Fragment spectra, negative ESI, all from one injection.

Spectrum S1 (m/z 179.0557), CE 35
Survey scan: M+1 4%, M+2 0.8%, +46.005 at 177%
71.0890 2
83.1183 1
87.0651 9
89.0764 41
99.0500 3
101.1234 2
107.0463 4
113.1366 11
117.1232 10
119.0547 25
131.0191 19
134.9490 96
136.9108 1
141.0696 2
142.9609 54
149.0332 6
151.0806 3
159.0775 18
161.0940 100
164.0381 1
Tentative composition C6H11O6-. Another ion of the same compound would help confirm this. Much of the strong signal is not assigned to this ion. RT 0.8 min.

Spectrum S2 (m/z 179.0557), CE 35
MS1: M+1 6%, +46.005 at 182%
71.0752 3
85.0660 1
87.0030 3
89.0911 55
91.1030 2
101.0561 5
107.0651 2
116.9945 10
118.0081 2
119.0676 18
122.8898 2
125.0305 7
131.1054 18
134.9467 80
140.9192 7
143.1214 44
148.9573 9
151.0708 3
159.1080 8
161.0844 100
Tentative composition C6H11O6-. Another ion of the same compound would help confirm this. Much of the strong signal is not assigned to this ion. RT 2.4 min.

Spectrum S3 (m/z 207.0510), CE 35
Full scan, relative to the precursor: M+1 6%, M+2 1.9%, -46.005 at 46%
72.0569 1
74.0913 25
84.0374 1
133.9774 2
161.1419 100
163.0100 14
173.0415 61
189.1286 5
Tentative composition C7H11O7-. Another ion of the same compound would help confirm this. Much of the strong signal is not assigned to this ion. RT 2.7 min.

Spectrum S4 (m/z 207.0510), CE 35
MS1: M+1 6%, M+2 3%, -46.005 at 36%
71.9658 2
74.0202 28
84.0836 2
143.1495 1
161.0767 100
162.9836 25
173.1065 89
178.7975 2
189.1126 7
Tentative composition C7H11O7-. Another ion of the same compound would help confirm this. Much of the strong signal is not assigned to this ion. RT 3.9 min.

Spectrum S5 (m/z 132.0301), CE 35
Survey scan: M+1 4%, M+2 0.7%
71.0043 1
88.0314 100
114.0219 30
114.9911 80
Tentative composition C4H6NO4-. RT 5.9 min.

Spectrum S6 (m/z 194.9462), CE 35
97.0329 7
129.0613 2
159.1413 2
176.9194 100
Reads as inorganic or metal-containing ion. Confidence 0.65. RT 5.9 min.

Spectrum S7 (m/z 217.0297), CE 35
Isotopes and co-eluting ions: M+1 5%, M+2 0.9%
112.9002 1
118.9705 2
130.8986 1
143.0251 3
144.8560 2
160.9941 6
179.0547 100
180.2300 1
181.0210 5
Tentative composition C6H12ClO6-. The selected precursor is its M+2 isotope peak. Confidence 0.70. RT 6.1 min.

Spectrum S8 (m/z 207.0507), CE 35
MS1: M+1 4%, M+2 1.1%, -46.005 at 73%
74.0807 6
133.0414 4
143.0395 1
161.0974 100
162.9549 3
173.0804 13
Ion formula C7H11O7-; adduct and structure open. A better scan would help confirm this. Much of the strong signal is not assigned to this ion. RT 8.0 min.

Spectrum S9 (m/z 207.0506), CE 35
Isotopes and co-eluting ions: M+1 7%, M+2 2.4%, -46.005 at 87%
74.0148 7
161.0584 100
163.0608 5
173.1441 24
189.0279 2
Tentative composition C7H11O7-. Another ion of the same compound would help confirm this. Much of the strong signal is not assigned to this ion. RT 12.1 min.

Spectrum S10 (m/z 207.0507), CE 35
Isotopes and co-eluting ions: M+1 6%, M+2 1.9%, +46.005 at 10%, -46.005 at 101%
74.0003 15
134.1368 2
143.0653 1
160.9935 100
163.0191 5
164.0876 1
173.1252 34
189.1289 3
Tentative composition C7H11O7-. Another ion of the same compound would help confirm this. Much of the strong signal is not assigned to this ion. RT 26.3 min.

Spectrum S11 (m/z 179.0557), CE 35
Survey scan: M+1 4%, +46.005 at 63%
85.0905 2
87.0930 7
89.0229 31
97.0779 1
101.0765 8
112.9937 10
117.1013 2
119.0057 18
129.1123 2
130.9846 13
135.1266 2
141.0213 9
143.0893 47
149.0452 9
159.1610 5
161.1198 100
Tentative composition C6H11O6-. A better scan would help confirm this. Much of the strong signal is not assigned to this ion. RT 44.4 min.

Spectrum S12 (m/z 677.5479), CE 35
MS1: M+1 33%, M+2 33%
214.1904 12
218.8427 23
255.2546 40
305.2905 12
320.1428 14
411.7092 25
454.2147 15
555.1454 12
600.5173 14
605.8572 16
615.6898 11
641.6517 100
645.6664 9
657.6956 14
Reads as inorganic or metal-containing ion. Confidence 0.65. RT 49.2 min.

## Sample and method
Listed for the study as a whole: Jatropha curcas, blank sample
MS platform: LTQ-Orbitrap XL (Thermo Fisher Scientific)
Run details: dev stage: stage 3; organism: Jatropha curcas; isolate: KDRI2022_SE15_JC0003; tissue: fruit
Title: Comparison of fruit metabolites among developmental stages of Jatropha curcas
